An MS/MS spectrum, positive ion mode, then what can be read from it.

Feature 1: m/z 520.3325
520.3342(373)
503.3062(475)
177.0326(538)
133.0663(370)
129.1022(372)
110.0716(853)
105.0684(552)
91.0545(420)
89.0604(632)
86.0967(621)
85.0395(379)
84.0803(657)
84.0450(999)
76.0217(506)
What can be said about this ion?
Best ion formula, uncertain: C22H50NO12+. A better scan would help confirm this. Confidence 0.76. Retention time: 148 s.
Peak assignments: 89.0604 = C4H9O2+ | 91.0545 = C7H7+ | 503.3062 = C22H47O12+ (loss of NH3) | 520.3342 = C22H50NO12+ (precursor)

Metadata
Acquired on: maXis
Run type: pooled QC
Title: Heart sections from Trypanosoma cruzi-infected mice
